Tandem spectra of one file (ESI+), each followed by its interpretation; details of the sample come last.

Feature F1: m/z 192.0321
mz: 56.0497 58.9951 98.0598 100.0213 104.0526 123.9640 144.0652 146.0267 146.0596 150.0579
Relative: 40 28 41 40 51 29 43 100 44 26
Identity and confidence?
Likely formula C6H9NO4S ([M+H]+, ion C6H10NO4S+). tR 1.4 min.
Candidates for C6H9NO4S [M+H]+, with the chance of each: 2-methyl-1,3-thiazolidine-2,4-dicarboxylic acid, CC1(C(=O)O)NC(C(=O)O)CS1 (0.29) | 2-(carboxymethyl)-1,3-thiazolidine-4-carboxylic acid, O=C(O)CC1NC(C(=O)O)CS1 (0.16) | thiomorpholine-3,5-dicarboxylic acid, O=C(O)C1CSCC(C(=O)O)N1 (0.09) | not listed (0.46)
Peaks: m/z 56.0497 C3H6N+ | m/z 58.9951 C2H3S+ | m/z 98.0598 C5H8NO+ | m/z 100.0213 C4H6NS+ | m/z 104.0526 C4H10NS+ | m/z 144.0652 C6H10NO3+ | m/z 146.0267 C5H8NO2S+

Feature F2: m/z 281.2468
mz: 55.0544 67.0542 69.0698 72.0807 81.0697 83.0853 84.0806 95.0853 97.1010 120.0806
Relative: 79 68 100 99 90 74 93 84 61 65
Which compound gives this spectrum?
Low-mass fragments fit 97.1010 C7H13+, 95.0853 C7H11+, 83.0853 C6H11+, 81.0697 C6H9+, 72.0807 C4H10N+, 69.0698 C5H9+, 67.0542 C5H7+, 55.0544 C4H7+. tR 1.4 min.

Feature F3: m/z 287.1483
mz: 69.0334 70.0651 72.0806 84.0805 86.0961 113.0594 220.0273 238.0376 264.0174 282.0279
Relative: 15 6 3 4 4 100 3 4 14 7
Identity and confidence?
Tentatively C=C(C)C(=O)OCCOCCOCCOC(=O)C(=C)C (C14H22O6, [M+H]+). tR 1.5 min.
Candidates for C14H22O6 [M+H]+, with the chance of each: C=C(C)C(=O)OCCOCCOCCOC(=O)C(=C)C (0.63) | not listed (0.37)
Peaks: m/z 69.0334 C4H5O+ | m/z 113.0594 C6H9O2+

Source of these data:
Sample origin: Mus musculus
MS platform: Q Exactive
Preparation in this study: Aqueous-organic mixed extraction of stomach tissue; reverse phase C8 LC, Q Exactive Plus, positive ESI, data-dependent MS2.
Material: stomach tissue
Stomach position: right
Time: 12 days
Method: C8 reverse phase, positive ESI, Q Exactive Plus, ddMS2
Health: Chagas disease (infected)
Study: Mice GIMap Stomach Positive
